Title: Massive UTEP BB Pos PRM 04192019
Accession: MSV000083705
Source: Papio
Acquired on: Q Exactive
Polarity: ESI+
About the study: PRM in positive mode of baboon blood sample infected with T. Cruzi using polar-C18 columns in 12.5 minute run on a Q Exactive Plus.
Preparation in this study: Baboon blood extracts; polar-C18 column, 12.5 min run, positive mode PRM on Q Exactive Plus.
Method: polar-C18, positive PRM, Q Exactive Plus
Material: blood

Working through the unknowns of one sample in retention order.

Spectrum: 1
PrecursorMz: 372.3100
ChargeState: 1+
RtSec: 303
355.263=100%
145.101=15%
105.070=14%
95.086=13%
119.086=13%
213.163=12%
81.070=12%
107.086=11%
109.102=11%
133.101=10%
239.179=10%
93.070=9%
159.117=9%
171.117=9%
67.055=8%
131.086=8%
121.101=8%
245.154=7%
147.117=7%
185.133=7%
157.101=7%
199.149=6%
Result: Composition C21H42NO4+; not identified further. A better scan would help confirm this. Much of the strong signal is not assigned to this ion.

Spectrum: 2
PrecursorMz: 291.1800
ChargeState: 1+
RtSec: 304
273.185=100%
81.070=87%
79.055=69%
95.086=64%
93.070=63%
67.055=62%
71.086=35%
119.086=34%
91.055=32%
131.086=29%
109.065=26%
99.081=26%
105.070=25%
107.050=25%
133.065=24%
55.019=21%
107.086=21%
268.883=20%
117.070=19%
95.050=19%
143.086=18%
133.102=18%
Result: Tentative composition C14H27O6+.
Peak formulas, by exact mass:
- 143.086 = C11H11+
- 133.102 = C10H13+
- 133.065 = C9H9O+
- 131.086 = C10H11+
- 119.086 = C9H11+
- 117.070 = C9H9+
- 109.065 = C7H9O+
- 107.086 = C8H11+
- 107.050 = C7H7O+
- 105.070 = C8H9+
- 99.081 = C6H11O+
- 95.086 = C7H11+
- 95.050 = C6H7O+
- 93.070 = C7H9+
- 91.055 = C7H7+
- 81.070 = C6H9+
- 79.055 = C6H7+
- 71.086 = C5H11+
- 67.055 = C5H7+
- 55.019 = C3H3O+

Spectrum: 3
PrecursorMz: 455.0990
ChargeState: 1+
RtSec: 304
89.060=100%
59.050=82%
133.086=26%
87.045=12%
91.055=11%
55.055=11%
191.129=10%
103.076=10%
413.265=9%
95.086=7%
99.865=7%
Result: Fragments with one fitting formula: 95.086 C7H11+, 91.055 C7H7+, 89.060 C4H9O2+, 87.045 C4H7O2+, 59.050 C3H7O+, 55.055 C4H7+. Often a marker: 89.060 (polyethylene glycol unit); isomers are possible. Formula candidates: C23H19O10+ 0.30.

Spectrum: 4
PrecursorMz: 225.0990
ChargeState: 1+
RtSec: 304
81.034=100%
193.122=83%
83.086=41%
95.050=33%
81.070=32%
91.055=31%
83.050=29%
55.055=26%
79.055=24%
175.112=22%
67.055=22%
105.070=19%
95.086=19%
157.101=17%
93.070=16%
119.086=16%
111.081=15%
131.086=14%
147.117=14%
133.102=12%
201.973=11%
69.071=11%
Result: Fragments with one fitting formula: 133.102 C10H13+, 119.086 C9H11+, 105.070 C8H9+, 95.086 C7H11+, 93.070 C7H9+, 91.055 C7H7+, 83.086 C6H11+, 81.070 C6H9+, 79.055 C6H7+, 69.071 C5H9+, 67.055 C5H7+, 55.055 C4H7+. Often a marker: 91.055 (benzyl or tropylium); isomers are possible.

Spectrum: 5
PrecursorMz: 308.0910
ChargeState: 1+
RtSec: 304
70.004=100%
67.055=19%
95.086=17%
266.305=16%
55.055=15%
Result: Fragments with one fitting formula: 95.086 C7H11+, 67.055 C5H7+, 55.055 C4H7+. Formula candidates: C10H18N3O6S+ 0.13.

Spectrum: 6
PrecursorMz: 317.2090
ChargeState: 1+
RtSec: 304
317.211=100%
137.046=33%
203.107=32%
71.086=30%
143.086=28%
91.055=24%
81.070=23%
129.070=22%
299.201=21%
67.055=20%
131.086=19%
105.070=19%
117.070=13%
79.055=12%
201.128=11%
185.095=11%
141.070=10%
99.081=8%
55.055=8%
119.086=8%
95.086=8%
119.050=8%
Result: Composition C20H29O3+; not identified further.
Peak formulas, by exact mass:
- 317.211 = C20H29O3+ (precursor)
- 299.201 = C20H27O2+ loss of H2O
- 203.107 = C13H15O2+
- 201.128 = C14H17O+
- 185.095 = C13H13O+
- 143.086 = C11H11+
- 141.070 = C11H9+
- 131.086 = C10H11+
- 129.070 = C10H9+
- 119.086 = C9H11+
- 119.050 = C8H7O+
- 117.070 = C9H9+
- 105.070 = C8H9+
- 99.081 = C6H11O+
- 95.086 = C7H11+
- 91.055 = C7H7+
- 81.070 = C6H9+
- 79.055 = C6H7+
- 71.086 = C5H11+
- 67.055 = C5H7+
- 55.055 = C4H7+

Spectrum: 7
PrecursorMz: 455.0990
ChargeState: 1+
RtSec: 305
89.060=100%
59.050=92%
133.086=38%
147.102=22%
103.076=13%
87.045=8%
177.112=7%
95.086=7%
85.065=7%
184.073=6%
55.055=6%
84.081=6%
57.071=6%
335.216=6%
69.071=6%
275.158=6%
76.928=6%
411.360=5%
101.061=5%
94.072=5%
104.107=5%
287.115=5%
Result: Fragments with one fitting formula: 101.061 C5H9O2+, 95.086 C7H11+, 89.060 C4H9O2+, 87.045 C4H7O2+, 84.081 C5H10N+, 69.071 C5H9+, 59.050 C3H7O+, 57.071 C4H9+, 55.055 C4H7+. Often a marker: 89.060 (polyethylene glycol unit); isomers are possible. Formula candidates: C23H19O10+ 0.36.

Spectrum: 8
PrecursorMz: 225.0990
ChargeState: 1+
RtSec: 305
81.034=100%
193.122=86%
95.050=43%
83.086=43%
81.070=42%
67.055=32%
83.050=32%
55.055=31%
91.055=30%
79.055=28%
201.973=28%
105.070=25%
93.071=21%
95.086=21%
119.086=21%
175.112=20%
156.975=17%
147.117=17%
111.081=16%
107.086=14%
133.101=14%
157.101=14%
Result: Fragments with one fitting formula: 133.101 C10H13+, 119.086 C9H11+, 107.086 C8H11+, 105.070 C8H9+, 95.086 C7H11+, 93.071 C7H9+, 91.055 C7H7+, 83.086 C6H11+, 81.070 C6H9+, 79.055 C6H7+, 67.055 C5H7+, 55.055 C4H7+. Often a marker: 91.055 (benzyl or tropylium); isomers are possible.

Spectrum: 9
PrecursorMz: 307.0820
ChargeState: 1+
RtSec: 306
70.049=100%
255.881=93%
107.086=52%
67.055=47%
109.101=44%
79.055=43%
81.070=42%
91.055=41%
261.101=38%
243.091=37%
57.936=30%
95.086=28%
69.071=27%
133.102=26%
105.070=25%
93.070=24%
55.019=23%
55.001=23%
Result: Tentative composition C16H11N4O3+. This spectrum alone may not be enough to confirm it.

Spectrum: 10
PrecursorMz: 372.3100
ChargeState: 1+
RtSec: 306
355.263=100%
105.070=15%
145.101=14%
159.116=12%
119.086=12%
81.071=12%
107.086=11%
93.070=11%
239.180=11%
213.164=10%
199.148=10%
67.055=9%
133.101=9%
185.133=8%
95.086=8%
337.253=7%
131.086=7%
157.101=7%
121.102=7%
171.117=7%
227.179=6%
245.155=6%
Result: Composition C21H42NO4+; not identified further. A better scan would help confirm this. Much of the strong signal is not assigned to this ion.

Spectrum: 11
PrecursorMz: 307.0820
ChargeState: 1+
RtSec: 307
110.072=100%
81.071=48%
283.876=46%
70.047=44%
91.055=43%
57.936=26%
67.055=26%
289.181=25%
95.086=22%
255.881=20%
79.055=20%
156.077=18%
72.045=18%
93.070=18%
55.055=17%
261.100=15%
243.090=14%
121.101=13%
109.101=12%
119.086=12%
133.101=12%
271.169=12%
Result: Fragments with one fitting formula: 133.101 C10H13+, 121.101 C9H13+, 119.086 C9H11+, 109.101 C8H13+, 95.086 C7H11+, 93.070 C7H9+, 91.055 C7H7+, 81.071 C6H9+, 79.055 C6H7+, 72.045 C3H6NO+, 67.055 C5H7+, 55.055 C4H7+. Often a marker: 91.055 (benzyl or tropylium); isomers are possible.

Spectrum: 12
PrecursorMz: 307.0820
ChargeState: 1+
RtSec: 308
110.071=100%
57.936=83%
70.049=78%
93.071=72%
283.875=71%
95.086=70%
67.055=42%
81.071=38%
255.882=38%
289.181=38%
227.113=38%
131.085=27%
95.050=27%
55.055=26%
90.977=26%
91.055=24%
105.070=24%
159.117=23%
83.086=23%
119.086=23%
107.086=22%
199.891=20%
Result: Tentative composition C15H15O7+. This spectrum alone may not be enough to confirm it.
Peak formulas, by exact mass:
- 131.085 = C10H11+
- 119.086 = C9H11+
- 107.086 = C8H11+
- 105.070 = C8H9+
- 95.086 = C7H11+
- 95.050 = C6H7O+
- 93.071 = C7H9+
- 91.055 = C7H7+
- 81.071 = C6H9+
- 67.055 = C5H7+
- 55.055 = C4H7+

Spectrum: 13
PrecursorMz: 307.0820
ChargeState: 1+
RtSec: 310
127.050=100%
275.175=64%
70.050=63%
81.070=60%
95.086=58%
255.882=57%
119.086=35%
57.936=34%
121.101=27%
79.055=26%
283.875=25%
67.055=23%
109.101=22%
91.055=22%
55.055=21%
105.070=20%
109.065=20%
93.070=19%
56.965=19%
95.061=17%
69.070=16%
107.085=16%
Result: Tentative composition C16H11N4O3+. This spectrum alone may not be enough to confirm it.

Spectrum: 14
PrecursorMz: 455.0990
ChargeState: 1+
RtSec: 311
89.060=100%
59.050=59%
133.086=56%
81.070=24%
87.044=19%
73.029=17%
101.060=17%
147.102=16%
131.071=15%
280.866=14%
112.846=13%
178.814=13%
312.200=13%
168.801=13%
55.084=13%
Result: Fragments with one fitting formula: 89.060 C4H9O2+, 87.044 C4H7O2+, 81.070 C6H9+, 73.029 C3H5O2+, 59.050 C3H7O+. Often a marker: 89.060 (polyethylene glycol unit); isomers are possible. Formula candidates: C23H19O10+ 0.28.

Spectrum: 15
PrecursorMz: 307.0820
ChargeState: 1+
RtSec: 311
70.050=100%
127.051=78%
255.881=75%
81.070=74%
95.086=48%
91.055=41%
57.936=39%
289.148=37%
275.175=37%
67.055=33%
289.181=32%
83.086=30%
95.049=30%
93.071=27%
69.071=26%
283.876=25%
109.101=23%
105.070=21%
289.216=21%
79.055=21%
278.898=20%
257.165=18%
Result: Tentative composition C16H11N4O3+. This spectrum alone may not be enough to confirm it.

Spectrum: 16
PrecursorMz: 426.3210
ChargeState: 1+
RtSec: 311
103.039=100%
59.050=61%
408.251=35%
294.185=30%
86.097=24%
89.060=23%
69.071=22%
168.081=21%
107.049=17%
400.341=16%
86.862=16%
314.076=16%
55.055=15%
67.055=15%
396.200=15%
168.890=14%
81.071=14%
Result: Tentative composition C24H44NO5+. A better scan would help confirm this.
Structure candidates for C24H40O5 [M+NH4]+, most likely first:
- cholic acid, CC(CCC(=O)O)C1CCC2C3C(O)CC4CC(O)CCC4(C)C3CC(O)C12C, p=0.21
- other, p=0.79
Peak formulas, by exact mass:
- 168.081 = C12H10N+
- 107.049 = C7H7O+
- 103.039 = C4H7O3+
- 86.097 = C5H12N+
- 81.071 = C6H9+
- 69.071 = C5H9+
- 67.055 = C5H7+
- 59.050 = C3H7O+
- 55.055 = C4H7+

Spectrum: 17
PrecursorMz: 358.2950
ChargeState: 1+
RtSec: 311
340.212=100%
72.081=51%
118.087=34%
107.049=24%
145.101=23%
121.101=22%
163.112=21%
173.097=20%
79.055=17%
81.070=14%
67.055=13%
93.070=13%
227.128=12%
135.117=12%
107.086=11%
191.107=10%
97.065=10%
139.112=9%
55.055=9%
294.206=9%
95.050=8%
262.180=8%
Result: Composition C20H40NO4+; not identified further. A better scan would help confirm this.
Peak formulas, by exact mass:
- 191.107 = C12H15O2+
- 173.097 = C12H13O+
- 163.112 = C11H15O+
- 145.101 = C11H13+
- 139.112 = C9H15O+
- 135.117 = C10H15+
- 121.101 = C9H13+
- 118.087 = C5H12NO2+
- 107.086 = C8H11+
- 107.049 = C7H7O+
- 97.065 = C6H9O+
- 95.050 = C6H7O+
- 93.070 = C7H9+
- 81.070 = C6H9+
- 79.055 = C6H7+
- 72.081 = C4H10N+
- 67.055 = C5H7+
- 55.055 = C4H7+

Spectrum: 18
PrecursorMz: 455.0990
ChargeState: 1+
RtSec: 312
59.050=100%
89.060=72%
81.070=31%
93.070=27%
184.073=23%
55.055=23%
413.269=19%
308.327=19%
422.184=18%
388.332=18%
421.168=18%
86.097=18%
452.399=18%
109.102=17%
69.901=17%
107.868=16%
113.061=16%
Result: Fragments with one fitting formula: 113.061 C6H9O2+, 109.102 C8H13+, 93.070 C7H9+, 89.060 C4H9O2+, 86.097 C5H12N+, 81.070 C6H9+, 59.050 C3H7O+, 55.055 C4H7+. Often a marker: 89.060 (polyethylene glycol unit); isomers are possible.

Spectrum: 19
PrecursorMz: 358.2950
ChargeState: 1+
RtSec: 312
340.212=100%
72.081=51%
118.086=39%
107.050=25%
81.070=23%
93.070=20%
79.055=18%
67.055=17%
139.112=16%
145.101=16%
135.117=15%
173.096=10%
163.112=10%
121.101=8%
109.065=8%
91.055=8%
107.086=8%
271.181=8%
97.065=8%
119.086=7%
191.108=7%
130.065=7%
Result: Composition C20H40NO4+; not identified further. A better scan would help confirm this.
Peak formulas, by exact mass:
- 191.108 = C12H15O2+
- 173.096 = C12H13O+
- 163.112 = C11H15O+
- 145.101 = C11H13+
- 139.112 = C9H15O+
- 135.117 = C10H15+
- 130.065 = C9H8N+
- 121.101 = C9H13+
- 119.086 = C9H11+
- 118.086 = C5H12NO2+
- 109.065 = C7H9O+
- 107.086 = C8H11+
- 107.050 = C7H7O+
- 97.065 = C6H9O+
- 93.070 = C7H9+
- 91.055 = C7H7+
- 81.070 = C6H9+
- 79.055 = C6H7+
- 72.081 = C4H10N+
- 67.055 = C5H7+

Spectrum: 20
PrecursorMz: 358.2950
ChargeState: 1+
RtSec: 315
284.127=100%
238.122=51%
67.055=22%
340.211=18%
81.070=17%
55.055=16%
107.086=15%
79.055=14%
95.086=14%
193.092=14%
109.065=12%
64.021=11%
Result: Composition C20H40NO4+; not identified further. A better scan would help confirm this. Much of the strong signal is not assigned to this ion.

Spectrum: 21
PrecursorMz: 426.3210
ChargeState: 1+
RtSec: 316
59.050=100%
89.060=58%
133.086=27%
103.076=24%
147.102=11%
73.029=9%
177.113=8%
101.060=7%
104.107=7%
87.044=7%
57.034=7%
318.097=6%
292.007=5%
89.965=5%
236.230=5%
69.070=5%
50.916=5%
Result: Tentative composition C24H44NO5+.
Peak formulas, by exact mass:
- 147.102 = C7H15O3+
- 104.107 = C5H14NO+
- 103.076 = C5H11O2+
- 101.060 = C5H9O2+
- 87.044 = C4H7O2+
- 73.029 = C3H5O2+
- 69.070 = C5H9+
- 59.050 = C3H7O+
- 57.034 = C3H5O+

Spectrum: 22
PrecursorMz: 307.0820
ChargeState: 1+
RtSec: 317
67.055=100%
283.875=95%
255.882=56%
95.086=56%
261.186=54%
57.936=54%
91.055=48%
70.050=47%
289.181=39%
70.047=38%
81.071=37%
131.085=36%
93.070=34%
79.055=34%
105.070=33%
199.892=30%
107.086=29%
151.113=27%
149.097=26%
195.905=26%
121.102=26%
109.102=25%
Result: Fragments with one fitting formula: 121.102 C9H13+, 109.102 C8H13+, 107.086 C8H11+, 105.070 C8H9+, 95.086 C7H11+, 93.070 C7H9+, 91.055 C7H7+, 81.071 C6H9+, 79.055 C6H7+, 67.055 C5H7+. Often a marker: 91.055 (benzyl or tropylium); isomers are possible.
